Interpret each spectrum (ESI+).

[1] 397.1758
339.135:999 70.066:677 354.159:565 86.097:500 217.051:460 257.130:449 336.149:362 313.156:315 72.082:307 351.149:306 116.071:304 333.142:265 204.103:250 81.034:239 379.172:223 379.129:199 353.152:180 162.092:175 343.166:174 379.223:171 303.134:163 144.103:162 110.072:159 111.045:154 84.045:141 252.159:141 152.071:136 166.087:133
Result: Tentative formulas, best first: C22H25N2O5+ 0.78. If right, neutral C22H24N2O5, [M+H]+. If C22H25N2O5+: main product ions: 353.152 C20H21N2O4+, 343.166 C19H23N2O4+, 339.135 C19H19N2O4+, 313.156 C18H21N2O3+, 257.130 C15H17N2O2+, 217.051 C12H9O4+, 204.103 C12H14NO2+, 166.087 C9H12NO2+, 162.092 C10H12NO+, 152.071 C8H10NO2+, 144.103 C7H14NO2+, 116.071 C5H10NO2+, 111.045 C6H7O2+, 86.097 C5H12N+, 84.045 C4H6NO+, 81.034 C5H5O+, 72.082 C4H10N+, 70.066 C4H8N+. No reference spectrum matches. tR 8.2 min.

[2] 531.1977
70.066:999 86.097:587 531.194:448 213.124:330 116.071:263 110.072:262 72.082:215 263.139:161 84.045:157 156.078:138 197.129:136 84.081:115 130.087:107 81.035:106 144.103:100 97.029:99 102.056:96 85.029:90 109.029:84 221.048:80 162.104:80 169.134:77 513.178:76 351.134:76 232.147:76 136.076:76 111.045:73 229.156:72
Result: Best ion formula, uncertain: C26H31N2O10+. Another ion of the same compound would help confirm this. Confidence 0.65. tR 8.2 min.
Assigned peaks: 70.066 C4H8N+ | 72.082 C4H10N+ | 81.035 C5H5O+ | 84.045 C4H6NO+ | 84.081 C5H10N+ | 85.029 C4H5O2+ | 86.097 C5H12N+ | 97.029 C5H5O2+ | 102.056 C4H8NO2+ | 109.029 C6H5O2+ | 111.045 C6H7O2+ | 116.071 C5H10NO2+ | 130.087 C6H12NO2+ | 136.076 C8H10NO+ | 144.103 C7H14NO2+ | 169.134 C9H17N2O+ | 197.129 C10H17N2O2+ | 213.124 C10H17N2O3+ | 229.156 C11H21N2O3+ | 263.139 C14H19N2O3+ | 351.134 C20H19N2O4+ | 531.194 C26H31N2O10+ precursor

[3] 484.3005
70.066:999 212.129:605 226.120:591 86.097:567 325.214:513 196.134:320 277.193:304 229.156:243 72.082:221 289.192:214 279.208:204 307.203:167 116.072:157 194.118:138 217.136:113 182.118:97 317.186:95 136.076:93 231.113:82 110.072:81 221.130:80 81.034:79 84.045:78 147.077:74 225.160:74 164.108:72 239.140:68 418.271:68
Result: Low-mass fragments fit 164.108 C10H14NO+, 147.077 C5H11N2O3+, 116.072 C5H10NO2+, 110.072 C5H8N3+, 86.097 C5H12N+, 84.045 C4H6NO+, 81.034 C5H5O+, 72.082 C4H10N+, 70.066 C4H8N+. Possible markers: 86.097 (leucine or isoleucine immonium), 70.066 (proline immonium). Tentative formulas, best first: C24H42N3O7+ 0.11. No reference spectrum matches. tR 8.2 min.

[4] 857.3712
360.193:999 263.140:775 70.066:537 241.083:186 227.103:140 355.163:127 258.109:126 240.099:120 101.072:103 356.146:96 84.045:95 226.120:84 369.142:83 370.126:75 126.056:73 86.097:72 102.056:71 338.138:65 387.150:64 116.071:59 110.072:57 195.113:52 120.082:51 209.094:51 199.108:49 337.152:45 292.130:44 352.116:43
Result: Best ion formula, uncertain: C42H54N6NaO12+. Another ion of the same compound would help confirm this. Confidence 0.66. tR 8.2 min.
Assigned peaks: 70.066 C4H8N+ | 84.045 C4H6NO+ | 86.097 C5H12N+ | 101.072 C4H9N2O+ | 102.056 C4H8NO2+ | 110.072 C5H8N3+ | 116.071 C5H10NO2+ | 120.082 C8H10N+ | 126.056 C6H8NO2+ | 195.113 C10H15N2O2+ | 199.108 C9H15N2O3+ | 209.094 C10H13N2O3+ | 226.120 C10H16N3O3+ | 240.099 C10H14N3O4+ | 241.083 C10H13N2O5+ | 258.109 C10H16N3O5+ | 263.140 C14H19N2O3+ | 292.130 C14H18N3O4+ | 337.152 C15H21N4O5+ | 338.138 C18H21NNaO4+ | 352.116 C15H18N3O7+ | 360.193 C19H26N3O4+ | 370.126 C15H20N3O8+

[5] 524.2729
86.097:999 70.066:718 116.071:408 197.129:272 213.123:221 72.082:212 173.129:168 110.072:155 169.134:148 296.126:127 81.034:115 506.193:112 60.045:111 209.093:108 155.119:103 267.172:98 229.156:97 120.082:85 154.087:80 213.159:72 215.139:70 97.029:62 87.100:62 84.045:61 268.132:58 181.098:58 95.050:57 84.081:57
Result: Low-mass fragments fit 173.129 C8H17N2O2+, 169.134 C9H17N2O+, 155.119 C8H15N2O+, 154.087 C8H12NO2+, 120.082 C8H10N+, 116.071 C5H10NO2+, 110.072 C5H8N3+, 97.029 C5H5O2+, 95.050 C6H7O+, 86.097 C5H12N+, 84.081 C5H10N+, 84.045 C4H6NO+, 81.034 C5H5O+, 72.082 C4H10N+, 70.066 C4H8N+, 60.045 C2H6NO+. Possible markers: 110.072 (histidine immonium), 86.097 (leucine or isoleucine immonium), 70.066 (proline immonium). No confident formula. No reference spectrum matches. tR 8.2 min.

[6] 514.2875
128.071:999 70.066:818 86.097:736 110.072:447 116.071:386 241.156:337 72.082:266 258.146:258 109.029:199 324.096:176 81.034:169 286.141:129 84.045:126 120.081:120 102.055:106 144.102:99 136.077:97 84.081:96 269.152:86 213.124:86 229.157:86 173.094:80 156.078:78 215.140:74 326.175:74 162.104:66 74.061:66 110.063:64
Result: Best ion formula, uncertain: C23H40N5O8+. Confidence 0.50. tR 8.2 min.
Assigned peaks: 70.066 C4H8N+ | 72.082 C4H10N+ | 74.061 C3H8NO+ | 81.034 C5H5O+ | 84.045 C4H6NO+ | 84.081 C5H10N+ | 86.097 C5H12N+ | 102.055 C4H8NO2+ | 109.029 C6H5O2+ | 110.072 C5H8N3+ | 116.071 C5H10NO2+ | 120.081 C8H10N+ | 128.071 C6H10NO2+ | 136.077 C8H10NO+ | 144.102 C7H14NO2+ | 156.078 C6H10N3O2+ | 162.104 C9H12N3+ | 173.094 C7H13N2O3+ | 213.124 C10H17N2O3+ | 215.140 C10H19N2O3+ | 229.157 C11H21N2O3+ | 241.156 C12H21N2O3+ | 258.146 C11H20N3O4+ | 269.152 C13H21N2O4+ | 286.141 C12H20N3O5+ | 324.096 C14H16N2O7+•

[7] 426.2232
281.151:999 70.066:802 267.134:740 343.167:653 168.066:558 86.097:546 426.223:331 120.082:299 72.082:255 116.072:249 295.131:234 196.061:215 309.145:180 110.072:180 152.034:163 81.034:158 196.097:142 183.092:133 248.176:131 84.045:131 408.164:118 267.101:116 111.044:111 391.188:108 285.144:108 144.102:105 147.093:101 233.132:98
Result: Ion C20H32N3O7+, likely [M+H]+ of C20H31N3O7; structure open. Confidence 0.80. tR 8.2 min.
Assigned peaks: 70.066 C4H8N+ | 72.082 C4H10N+ | 81.034 C5H5O+ | 84.045 C4H6NO+ | 86.097 C5H12N+ | 110.072 C5H8N3+ | 111.044 C6H7O2+ | 116.072 C5H10NO2+ | 120.082 C8H10N+ | 144.102 C7H14NO2+ | 147.093 C9H11N2+ | 152.034 C7H6NO3+ | 168.066 C8H10NO3+ | 183.092 C12H11N2+ | 196.061 C9H10NO4+ | 196.097 C10H14NO3+ | 267.134 C13H19N2O4+ | 281.151 C14H21N2O4+ | 295.131 C14H19N2O5+ | 309.145 C15H21N2O5+ | 343.167 C19H23N2O4+ (loss of CH9NO3) | 391.188 C20H27N2O6+ (loss of H2O + NH3) | 426.223 C20H32N3O7+ precursor

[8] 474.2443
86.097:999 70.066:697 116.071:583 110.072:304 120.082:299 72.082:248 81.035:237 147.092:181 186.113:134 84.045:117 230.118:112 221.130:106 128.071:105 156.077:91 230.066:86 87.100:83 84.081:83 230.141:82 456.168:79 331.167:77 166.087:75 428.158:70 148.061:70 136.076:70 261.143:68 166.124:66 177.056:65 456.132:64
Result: Low-mass fragments fit 166.124 C10H16NO+, 166.087 C9H12NO2+, 156.077 C6H10N3O2+, 147.092 C9H11N2+, 128.071 C6H10NO2+, 120.082 C8H10N+, 116.071 C5H10NO2+, 110.072 C5H8N3+, 86.097 C5H12N+, 84.081 C5H10N+, 84.045 C4H6NO+, 81.035 C5H5O+, 72.082 C4H10N+, 70.066 C4H8N+. Possible markers: 120.082 (phenylalanine immonium), 110.072 (histidine immonium), 86.097 (leucine or isoleucine immonium). Tentative formulas, best first: C21H36N3O9+ 0.36. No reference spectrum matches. tR 8.2 min.

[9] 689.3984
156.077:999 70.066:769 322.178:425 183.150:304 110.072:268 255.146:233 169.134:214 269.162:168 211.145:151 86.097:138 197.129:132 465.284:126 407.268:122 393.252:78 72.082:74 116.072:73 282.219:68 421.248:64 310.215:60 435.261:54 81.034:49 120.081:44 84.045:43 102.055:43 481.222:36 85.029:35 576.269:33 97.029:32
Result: Low-mass fragments fit 169.134 C9H17N2O+, 156.077 C6H10N3O2+, 116.072 C5H10NO2+, 110.072 C5H8N3+, 86.097 C5H12N+, 72.082 C4H10N+, 70.066 C4H8N+. Possible markers: 110.072 (histidine immonium), 70.066 (proline immonium). No confident formula. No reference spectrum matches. tR 8.2 min.

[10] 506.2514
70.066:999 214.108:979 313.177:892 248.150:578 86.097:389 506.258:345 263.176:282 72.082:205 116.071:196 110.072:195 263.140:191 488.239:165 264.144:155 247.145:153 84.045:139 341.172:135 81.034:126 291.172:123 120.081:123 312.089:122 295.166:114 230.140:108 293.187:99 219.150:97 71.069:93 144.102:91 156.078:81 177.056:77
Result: Low-mass fragments fit 120.081 C8H10N+, 116.071 C5H10NO2+, 110.072 C5H8N3+, 86.097 C5H12N+, 84.045 C4H6NO+, 81.034 C5H5O+, 72.082 C4H10N+, 70.066 C4H8N+. Possible markers: 110.072 (histidine immonium), 86.097 (leucine or isoleucine immonium), 70.066 (proline immonium). Tentative formulas, best first: C22H40N3O8S+ 0.09. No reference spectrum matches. tR 8.3 min.

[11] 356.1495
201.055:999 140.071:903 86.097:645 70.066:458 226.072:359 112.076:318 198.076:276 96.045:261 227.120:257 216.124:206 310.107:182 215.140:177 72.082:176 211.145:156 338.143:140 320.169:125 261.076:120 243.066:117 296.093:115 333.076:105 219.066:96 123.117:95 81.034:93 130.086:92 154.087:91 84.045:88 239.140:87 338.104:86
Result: Low-mass fragments fit 154.087 C8H12NO2+, 140.071 C7H10NO2+, 123.117 C9H15+, 112.076 C6H10NO+, 96.045 C5H6NO+, 86.097 C5H12N+, 84.045 C4H6NO+, 81.034 C5H5O+, 72.082 C4H10N+, 70.066 C4H8N+. Possible markers: 86.097 (leucine or isoleucine immonium), 70.066 (proline immonium). No confident formula. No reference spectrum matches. tR 8.3 min.

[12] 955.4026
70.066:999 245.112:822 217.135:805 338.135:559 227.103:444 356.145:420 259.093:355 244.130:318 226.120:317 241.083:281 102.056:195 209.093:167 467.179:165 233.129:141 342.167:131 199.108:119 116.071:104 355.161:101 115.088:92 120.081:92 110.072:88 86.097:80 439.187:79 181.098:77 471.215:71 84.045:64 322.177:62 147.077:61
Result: Low-mass fragments fit 147.077 C5H11N2O3+, 120.081 C8H10N+, 116.071 C5H10NO2+, 115.088 C5H11N2O+, 102.056 C4H8NO2+, 86.097 C5H12N+, 84.045 C4H6NO+, 70.066 C4H8N+. Possible markers: 70.066 (proline immonium). No confident formula. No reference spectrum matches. tR 8.3 min.

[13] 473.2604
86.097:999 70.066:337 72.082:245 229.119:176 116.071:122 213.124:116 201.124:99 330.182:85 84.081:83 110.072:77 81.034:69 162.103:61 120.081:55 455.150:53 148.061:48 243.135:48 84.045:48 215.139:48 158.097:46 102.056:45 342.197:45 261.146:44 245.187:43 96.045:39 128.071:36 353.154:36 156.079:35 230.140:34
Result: Best ion formula, uncertain: C21H37N4O8+. Confidence 0.57. tR 8.3 min.
Assigned peaks: 70.066 C4H8N+ | 72.082 C4H10N+ | 81.034 C5H5O+ | 84.045 C4H6NO+ | 84.081 C5H10N+ | 86.097 C5H12N+ | 102.056 C4H8NO2+ | 110.072 C5H8N3+ | 116.071 C5H10NO2+ | 120.081 C8H10N+ | 148.061 C5H10NO4+ | 158.097 C11H12N+ | 162.103 C9H12N3+ | 201.124 C9H17N2O3+ | 213.124 C10H17N2O3+ | 215.139 C10H19N2O3+ | 229.119 C10H17N2O4+ | 243.135 C11H19N2O4+ | 245.187 C12H25N2O3+ | 261.146 C11H21N2O5+ | 330.182 C18H24N3O3+

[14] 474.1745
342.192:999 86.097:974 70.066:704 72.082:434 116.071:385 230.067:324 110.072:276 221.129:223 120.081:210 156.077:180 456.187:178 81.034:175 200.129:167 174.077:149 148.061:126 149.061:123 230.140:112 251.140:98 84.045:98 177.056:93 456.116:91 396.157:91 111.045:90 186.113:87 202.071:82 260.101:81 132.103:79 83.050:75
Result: Low-mass fragments fit 156.077 C6H10N3O2+, 148.061 C5H10NO4+, 132.103 C6H14NO2+, 120.081 C8H10N+, 116.071 C5H10NO2+, 111.045 C6H7O2+, 110.072 C5H8N3+, 86.097 C5H12N+, 84.045 C4H6NO+, 83.050 C5H7O+, 81.034 C5H5O+, 70.066 C4H8N+. Possible markers: 120.081 (phenylalanine immonium), 110.072 (histidine immonium), 86.097 (leucine or isoleucine immonium). No confident formula. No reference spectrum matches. tR 8.3 min.

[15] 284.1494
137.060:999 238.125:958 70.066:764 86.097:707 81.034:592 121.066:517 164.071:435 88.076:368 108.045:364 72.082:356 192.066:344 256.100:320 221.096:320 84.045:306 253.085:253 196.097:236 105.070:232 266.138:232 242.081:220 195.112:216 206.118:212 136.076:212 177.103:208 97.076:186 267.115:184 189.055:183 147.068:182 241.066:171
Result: Best ion formula, uncertain: C14H22NO5+. Confidence 0.70. tR 8.3 min.
Assigned peaks: 70.066 C4H8N+ | 72.082 C4H10N+ | 81.034 C5H5O+ | 84.045 C4H6NO+ | 86.097 C5H12N+ | 88.076 C4H10NO+ | 105.070 C8H9+ | 108.045 C6H6NO+ | 121.066 C8H9O+ | 136.076 C8H10NO+ | 137.060 C8H9O2+ | 147.068 C9H9NO+• | 164.071 C9H10NO2+ | 189.055 C11H9O3+ (loss of C3H13NO2) | 206.118 C12H16NO2+ (loss of C2H6O3)

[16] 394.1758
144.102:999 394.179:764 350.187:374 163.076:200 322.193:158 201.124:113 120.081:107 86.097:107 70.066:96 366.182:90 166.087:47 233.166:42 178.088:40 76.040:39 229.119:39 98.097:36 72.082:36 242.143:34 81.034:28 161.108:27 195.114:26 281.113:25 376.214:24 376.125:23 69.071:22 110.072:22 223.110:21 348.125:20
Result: Losses from the precursor: CO2 to 350.187. Tentative formulas, best first: C22H24N3O4+ 0.81. If right, neutral C22H23N3O4, [M+H]+. If C22H24N3O4+: main product ions: 366.182 C21H24N3O3+, 350.187 C21H24N3O2+, 322.193 C20H24N3O+, 201.124 C9H17N2O3+, 178.088 C10H12NO2+, 166.087 C9H12NO2+, 163.076 C10H11O2+, 144.102 C7H14NO2+, 120.081 C8H10N+, 86.097 C5H12N+, 70.066 C4H8N+. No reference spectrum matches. tR 8.3 min.

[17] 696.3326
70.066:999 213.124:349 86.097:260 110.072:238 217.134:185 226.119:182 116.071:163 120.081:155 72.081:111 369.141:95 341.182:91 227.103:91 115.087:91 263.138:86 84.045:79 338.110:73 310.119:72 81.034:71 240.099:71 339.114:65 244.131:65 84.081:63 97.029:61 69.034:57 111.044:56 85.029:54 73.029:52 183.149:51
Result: Low-mass fragments fit 120.081 C8H10N+, 116.071 C5H10NO2+, 115.087 C5H11N2O+, 111.044 C6H7O2+, 110.072 C5H8N3+, 97.029 C5H5O2+, 86.097 C5H12N+, 85.029 C4H5O2+, 84.081 C5H10N+, 84.045 C4H6NO+, 81.034 C5H5O+, 73.029 C3H5O2+, 72.081 C4H10N+, 70.066 C4H8N+, 69.034 C4H5O+. Possible markers: 120.081 (phenylalanine immonium), 110.072 (histidine immonium), 86.097 (leucine or isoleucine immonium). No confident formula. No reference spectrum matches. tR 8.3 min.

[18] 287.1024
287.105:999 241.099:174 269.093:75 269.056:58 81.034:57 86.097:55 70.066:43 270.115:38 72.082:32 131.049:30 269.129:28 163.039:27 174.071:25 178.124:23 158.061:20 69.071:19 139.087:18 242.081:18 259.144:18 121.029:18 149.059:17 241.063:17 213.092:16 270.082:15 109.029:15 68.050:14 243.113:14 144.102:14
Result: Composition C15H15N2O4+; not identified further. tR 8.3 min.

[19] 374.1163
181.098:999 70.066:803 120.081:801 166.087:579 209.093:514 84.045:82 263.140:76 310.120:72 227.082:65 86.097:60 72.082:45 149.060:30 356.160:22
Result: Tentative formulas, best first: C18H20N3O4S+ 0.76. If right, neutral C18H19N3O4S, [M+H]+. If C18H20N3O4S+: peaks explained: 310.120 C17H16N3O3+, 227.082 C13H11N2O2+, 209.093 C10H13N2O3+, 181.098 C9H13N2O2+, 166.087 C9H12NO2+, 120.081 C8H10N+, 86.097 C5H12N+, 84.045 C4H6NO+, 72.082 C4H10N+, 70.066 C4H8N+. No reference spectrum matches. tR 8.3 min.

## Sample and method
Source given for the study: cereal vinegar sediment (food)
Acquired on: Q Exactive HF-X
Material: cereal vinegar sediment
Method: positive mode, HSS T3, Q Exactive HF-X
Extract: 80% methanol
Data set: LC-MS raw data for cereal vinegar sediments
